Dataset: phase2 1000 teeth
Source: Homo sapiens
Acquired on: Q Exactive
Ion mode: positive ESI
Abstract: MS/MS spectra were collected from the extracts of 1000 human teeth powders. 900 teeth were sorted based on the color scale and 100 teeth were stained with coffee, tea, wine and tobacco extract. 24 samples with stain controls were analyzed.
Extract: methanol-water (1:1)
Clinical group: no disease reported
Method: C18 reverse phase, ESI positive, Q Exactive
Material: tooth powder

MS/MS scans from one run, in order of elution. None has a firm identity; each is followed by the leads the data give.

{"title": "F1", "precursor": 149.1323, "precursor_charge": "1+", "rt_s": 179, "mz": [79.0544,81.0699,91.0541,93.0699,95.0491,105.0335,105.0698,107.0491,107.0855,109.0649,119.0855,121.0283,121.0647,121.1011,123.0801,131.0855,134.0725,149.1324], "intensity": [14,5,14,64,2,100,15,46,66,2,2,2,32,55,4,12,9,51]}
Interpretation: Composition C11H17+; not identified further. Estimated probability 1.00.
Annotated peaks: 79.0544: C6H7+ (C5H10 lost); 81.0699: C6H9+ (C5H8 lost); 91.0541: C7H7+ (C4H10 lost); 93.0699: C7H9+ (C4H8 lost); 105.0698: C8H9+ (C3H8 lost); 107.0855: C8H11+ (C3H6 lost); 121.1011: C9H13+ (C2H4 lost); 149.1324: precursor

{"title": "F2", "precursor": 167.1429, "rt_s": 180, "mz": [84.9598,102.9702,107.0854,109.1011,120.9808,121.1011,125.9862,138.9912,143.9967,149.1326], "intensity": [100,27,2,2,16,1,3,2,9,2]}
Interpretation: Composition C11H19O+; not identified further. A better scan would help confirm this. Some main peaks are unassigned, so the spectrum may be mixed.

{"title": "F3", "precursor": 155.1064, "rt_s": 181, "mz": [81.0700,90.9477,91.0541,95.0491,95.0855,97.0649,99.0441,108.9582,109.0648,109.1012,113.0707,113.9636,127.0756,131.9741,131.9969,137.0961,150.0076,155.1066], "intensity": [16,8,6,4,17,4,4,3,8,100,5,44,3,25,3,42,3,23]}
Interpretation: C9H15O2+; most likely C9H14O2 as [M+H]+. No structure assigned. Estimated probability 0.84.
Annotated peaks: 81.0700: C6H9+ (C3H6O2 lost); 91.0541: C7H7+ (C2H8O2 lost); 95.0855: C7H11+ (C2H4O2 lost); 97.0649: C6H9O+ (C3H6O lost); 99.0441: C5H7O2+ (C4H8 lost); 109.0648: C7H9O+ (C2H6O lost); 109.1012: C8H13+ (CH2O2 lost); 137.0961: C9H13O+ (H2O lost); 155.1066: precursor

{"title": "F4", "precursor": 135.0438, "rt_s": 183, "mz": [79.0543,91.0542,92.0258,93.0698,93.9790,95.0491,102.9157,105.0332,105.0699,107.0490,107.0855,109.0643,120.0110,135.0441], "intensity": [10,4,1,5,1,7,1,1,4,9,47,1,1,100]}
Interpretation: Composition C8H7O2+; not identified further.

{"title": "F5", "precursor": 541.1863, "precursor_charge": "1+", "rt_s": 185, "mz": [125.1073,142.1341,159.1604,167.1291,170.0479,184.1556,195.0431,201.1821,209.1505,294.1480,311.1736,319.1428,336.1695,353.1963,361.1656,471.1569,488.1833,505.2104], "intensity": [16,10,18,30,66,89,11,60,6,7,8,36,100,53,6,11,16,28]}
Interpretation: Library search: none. No confident formula. Mass differences fit HCl to 505.2104. Small ions: 167.1291 C8H15N4+, 159.1604 C7H19N4+, 142.1341 C7H16N3+, 125.1073 C7H13N2+.

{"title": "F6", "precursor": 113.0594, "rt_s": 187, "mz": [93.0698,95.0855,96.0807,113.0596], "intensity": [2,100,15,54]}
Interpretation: Tentative composition C6H9O2+. Some main peaks are unassigned, so the spectrum may be mixed.

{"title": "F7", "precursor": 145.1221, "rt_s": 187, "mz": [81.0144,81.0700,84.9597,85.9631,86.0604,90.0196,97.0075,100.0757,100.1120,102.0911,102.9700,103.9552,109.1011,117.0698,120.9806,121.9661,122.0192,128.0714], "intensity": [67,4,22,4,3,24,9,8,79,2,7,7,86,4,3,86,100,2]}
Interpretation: C8H17O2+; most likely C8H16O2 as [M+H]+. No structure assigned. Some main peaks are unassigned, so the spectrum may be mixed.

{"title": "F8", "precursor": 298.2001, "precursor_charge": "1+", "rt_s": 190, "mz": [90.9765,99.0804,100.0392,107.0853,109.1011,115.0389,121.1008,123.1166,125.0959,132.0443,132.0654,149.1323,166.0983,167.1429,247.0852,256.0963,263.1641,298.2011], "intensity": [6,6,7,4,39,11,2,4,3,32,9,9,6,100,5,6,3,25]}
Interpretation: Tentative composition C16H28NO4+. Estimated probability 0.85.
Annotated peaks: 99.0804: C6H11O+; 100.0392: C4H6NO2+; 109.1011: C8H13+; 115.0389: C5H7O3+; 123.1166: C9H15+; 132.0443: C8H6NO+; 132.0654: C5H10NO3+; 149.1323: C11H17+; 167.1429: C11H19O+; 298.2011: precursor

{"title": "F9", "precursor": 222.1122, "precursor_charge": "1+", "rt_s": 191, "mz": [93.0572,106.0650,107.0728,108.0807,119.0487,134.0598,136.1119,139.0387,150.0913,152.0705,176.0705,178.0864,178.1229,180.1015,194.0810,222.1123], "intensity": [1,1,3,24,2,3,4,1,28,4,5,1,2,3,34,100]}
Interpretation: [M+H]+ of C12H15NO3; best candidate, uncertain: ethyl 4-[acetyl(methyl)amino]benzoate, CCOC(=O)c1ccc(N(C)C(C)=O)cc1. Likely class: Benzene and substituted derivatives. Estimated probability 0.59.
Ranked candidates for C12H15NO3 [M+H]+: 59% ethyl 4-[acetyl(methyl)amino]benzoate, CCOC(=O)c1ccc(N(C)C(C)=O)cc1; 41% other
Annotated peaks: 106.0650: C7H8N+; 108.0807: C7H10N+; 119.0487: C8H7O+; 134.0598: C8H8NO+ (C4H8O2 lost); 136.1119: C9H14N+ (C3H2O3 lost); 150.0913: C9H12NO+ (C3H4O2 lost); 152.0705: C8H10NO2+ (C4H6O lost); 176.0705: C10H10NO2+ (C2H6O lost); 178.1229: C11H16NO+ (CO2 lost); 180.1015: C10H14NO2+ (C2H2O lost); 194.0810: C10H12NO3+ (C2H4 lost); 222.1123: precursor

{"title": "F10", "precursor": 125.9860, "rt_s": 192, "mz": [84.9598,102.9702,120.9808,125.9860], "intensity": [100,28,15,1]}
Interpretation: Likely calcium adduct ion: CaC3H4NO2+. Estimated probability 0.65.

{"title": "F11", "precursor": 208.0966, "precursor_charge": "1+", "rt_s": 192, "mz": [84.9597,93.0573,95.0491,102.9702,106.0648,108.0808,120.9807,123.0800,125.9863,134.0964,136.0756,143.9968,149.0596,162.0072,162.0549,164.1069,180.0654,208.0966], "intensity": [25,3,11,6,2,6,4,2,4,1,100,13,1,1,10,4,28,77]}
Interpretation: C11H14NO3+; most likely C11H13NO3 as [M+H]+. No structure assigned. Estimated probability 0.75.
Ranked candidates for C11H13NO3 [M+H]+: 29% ethyl 4-[formyl(methyl)amino]benzoate, CCOC(=O)c1ccc(N(C)C=O)cc1; 4% ethyl N-(4-formylphenyl)-N-methylcarbamate, CCOC(=O)N(C)c1ccc(C=O)cc1; 67% other
Annotated peaks: 95.0491: C6H7O+; 108.0808: C7H10N+; 136.0756: C8H10NO+ (C3H4O2 lost); 162.0549: C9H8NO2+ (C2H6O lost); 164.1069: C10H14NO+ (CO2 lost); 180.0654: C9H10NO3+ (C2H4 lost); 208.0966: precursor

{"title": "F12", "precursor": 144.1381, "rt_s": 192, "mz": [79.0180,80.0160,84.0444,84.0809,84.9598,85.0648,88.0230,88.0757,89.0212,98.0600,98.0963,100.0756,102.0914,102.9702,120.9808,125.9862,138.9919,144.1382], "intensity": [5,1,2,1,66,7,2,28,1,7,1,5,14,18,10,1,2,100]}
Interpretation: Composition C8H18NO+; not identified further. A better scan would help confirm this.

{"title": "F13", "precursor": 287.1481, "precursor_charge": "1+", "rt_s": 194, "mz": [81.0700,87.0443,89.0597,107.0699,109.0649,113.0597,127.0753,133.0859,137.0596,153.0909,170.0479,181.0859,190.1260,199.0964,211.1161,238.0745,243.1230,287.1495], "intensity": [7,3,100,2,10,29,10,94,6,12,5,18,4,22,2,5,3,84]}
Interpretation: Tentative composition C14H23O6+. The call may need more than this one scan. Estimated probability 0.50.
Annotated peaks: 81.0700: C6H9+; 89.0597: C4H9O2+; 109.0649: C7H9O+; 113.0597: C6H9O2+; 127.0753: C7H11O2+; 133.0859: C6H13O3+; 137.0596: C8H9O2+; 153.0909: C9H13O2+; 181.0859: C10H13O3+; 199.0964: C10H15O4+ (C4H8O2 lost); 287.1495: precursor

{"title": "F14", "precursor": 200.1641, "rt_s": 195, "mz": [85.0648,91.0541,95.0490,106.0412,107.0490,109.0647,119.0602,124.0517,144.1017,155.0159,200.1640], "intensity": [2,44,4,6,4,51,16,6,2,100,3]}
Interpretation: Tentative composition C11H22NO2+. Some main peaks are unassigned, so the spectrum may be mixed.

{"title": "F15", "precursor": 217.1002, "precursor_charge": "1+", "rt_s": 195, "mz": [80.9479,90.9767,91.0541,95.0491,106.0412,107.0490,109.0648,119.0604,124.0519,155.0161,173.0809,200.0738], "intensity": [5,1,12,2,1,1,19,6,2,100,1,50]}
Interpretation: Composition C9H17N2O2S+; not identified further. Some main peaks are unassigned, so the spectrum may be mixed.

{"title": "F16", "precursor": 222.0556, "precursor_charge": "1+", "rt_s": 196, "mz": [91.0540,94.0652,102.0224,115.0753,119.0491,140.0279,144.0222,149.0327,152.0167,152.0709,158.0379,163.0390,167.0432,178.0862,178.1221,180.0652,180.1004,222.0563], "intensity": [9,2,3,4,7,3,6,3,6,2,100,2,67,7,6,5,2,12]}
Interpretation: C9H13NNaO2S+; most likely C9H13NO2S as [M+Na]+. No structure assigned. Likely class: Benzene and substituted derivatives. This ion alone may not settle the call. Estimated probability 0.84.
Annotated peaks: 91.0540: C7H7+; 115.0753: C6H11O2+; 119.0491: C8H7O+; 152.0167: C7H6NOS+ (C2H7NaO lost); 222.0563: precursor

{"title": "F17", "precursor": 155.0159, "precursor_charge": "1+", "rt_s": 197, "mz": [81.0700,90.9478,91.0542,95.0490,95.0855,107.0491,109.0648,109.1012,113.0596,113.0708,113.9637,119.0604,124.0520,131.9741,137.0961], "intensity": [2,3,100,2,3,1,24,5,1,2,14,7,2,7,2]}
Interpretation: [M+H-H2O]+ of C7H8O3S; probably p-Toluenesulfonic acid, Cc1ccc(S(=O)(=O)O)cc1 or a near isomer. Likely class: Benzene and substituted derivatives. Estimated probability 0.72.
Ranked candidates for C7H8O3S [M+H-H2O]+: 40% p-Toluenesulfonic acid, Cc1ccc(S(=O)(=O)O)cc1; 7% 3-methylbenzenesulfonic acid, Cc1cccc(S(=O)(=O)O)c1; 53% other
Annotated peaks: 91.0542: C7H7+ (O2S lost)

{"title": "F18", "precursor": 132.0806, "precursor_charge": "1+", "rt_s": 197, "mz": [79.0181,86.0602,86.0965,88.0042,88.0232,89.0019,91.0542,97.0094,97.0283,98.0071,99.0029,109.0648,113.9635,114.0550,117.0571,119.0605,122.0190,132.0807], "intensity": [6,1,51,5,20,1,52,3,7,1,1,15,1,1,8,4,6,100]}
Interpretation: Composition C9H10N+; not identified further.

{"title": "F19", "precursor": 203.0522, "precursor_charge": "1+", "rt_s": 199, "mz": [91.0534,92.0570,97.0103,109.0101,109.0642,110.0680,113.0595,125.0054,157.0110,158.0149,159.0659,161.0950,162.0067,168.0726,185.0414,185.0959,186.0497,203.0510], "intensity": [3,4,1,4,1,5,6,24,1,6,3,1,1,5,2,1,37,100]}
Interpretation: Likely Diphenylsulfoxide, [O-][S+](c1ccccc1)c1ccccc1 (C12H10OS, [M+H]+). Likely class: Benzene and substituted derivatives. Estimated probability 0.88.
Ranked candidates for C12H10OS [M+H]+: 88% Diphenylsulfoxide, [O-][S+](c1ccccc1)c1ccccc1; 12% other
Annotated peaks: 91.0534: C7H7+; 109.0101: C6H5S+ (C6H6O lost); 125.0054: C6H5OS+ (*[S+]([O-])c1ccccc1); 185.0414: C12H9S+ (H2O lost); 186.0497: C12H10S+•; 203.0510: precursor

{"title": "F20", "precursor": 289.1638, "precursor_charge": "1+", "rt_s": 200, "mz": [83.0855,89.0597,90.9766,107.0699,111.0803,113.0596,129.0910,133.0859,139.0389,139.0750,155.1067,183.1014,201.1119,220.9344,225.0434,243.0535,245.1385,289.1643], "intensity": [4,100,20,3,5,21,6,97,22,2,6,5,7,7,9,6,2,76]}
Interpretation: C14H25O6+; most likely C14H24O6 as [M+H]+. No structure assigned. A better scan would help confirm this. Estimated probability 0.85.
Annotated peaks: 89.0597: C4H9O2+; 111.0803: C7H11O+; 113.0596: C6H9O2+; 129.0910: C7H13O2+; 133.0859: C6H13O3+; 139.0389: C7H7O3+; 155.1067: C9H15O2+; 183.1014: C10H15O3+; 201.1119: C10H17O4+ (C4H8O2 lost); 289.1643: precursor

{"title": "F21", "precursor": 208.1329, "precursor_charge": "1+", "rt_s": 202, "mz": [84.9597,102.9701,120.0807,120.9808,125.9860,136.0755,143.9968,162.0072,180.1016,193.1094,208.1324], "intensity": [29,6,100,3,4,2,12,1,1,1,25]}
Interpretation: Tentative composition C12H18NO2+. Estimated probability 0.81.
Annotated peaks: 120.0807: C8H10N+ (C4H8O2 lost); 208.1324: precursor

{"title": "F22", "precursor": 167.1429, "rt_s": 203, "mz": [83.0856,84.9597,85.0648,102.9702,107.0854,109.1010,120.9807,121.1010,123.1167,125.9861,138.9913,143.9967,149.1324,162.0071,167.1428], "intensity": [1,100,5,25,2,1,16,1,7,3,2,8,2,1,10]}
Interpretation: Composition C11H19O+; not identified further. This ion alone may not settle the call. Some main peaks are unassigned, so the spectrum may be mixed.

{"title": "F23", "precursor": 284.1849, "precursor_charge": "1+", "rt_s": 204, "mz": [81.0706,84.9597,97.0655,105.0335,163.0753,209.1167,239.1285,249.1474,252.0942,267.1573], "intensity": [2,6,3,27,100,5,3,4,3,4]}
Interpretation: Tentative composition C15H26NO4+. Some main peaks are unassigned, so the spectrum may be mixed.

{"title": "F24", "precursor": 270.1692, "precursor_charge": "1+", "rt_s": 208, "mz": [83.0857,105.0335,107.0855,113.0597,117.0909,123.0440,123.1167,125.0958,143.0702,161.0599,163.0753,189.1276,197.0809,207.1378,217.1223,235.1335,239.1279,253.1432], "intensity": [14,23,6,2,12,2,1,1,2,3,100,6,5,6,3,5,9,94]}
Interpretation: C14H24NO4+; most likely C14H20O4 as [M+NH4]+. No structure assigned. Estimated probability 0.76.
Annotated peaks: 83.0857: C6H11+; 105.0335: C7H5O+; 107.0855: C8H11+; 117.0909: C6H13O2+; 189.1276: C13H17O+ (CH7NO3 lost); 197.0809: C10H13O4+ (C4H11N lost); 207.1378: C13H19O2+ (CH5NO2 lost); 235.1335: C14H19O3+ (H2O + NH3 lost); 239.1279: C13H19O4+ (CH5N lost); 253.1432: C14H21O4+ (NH3 lost)

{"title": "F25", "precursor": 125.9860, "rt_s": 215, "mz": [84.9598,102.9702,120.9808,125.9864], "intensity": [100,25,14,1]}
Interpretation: Likely calcium adduct ion: CaC3H4NO2+. Estimated probability 0.65.
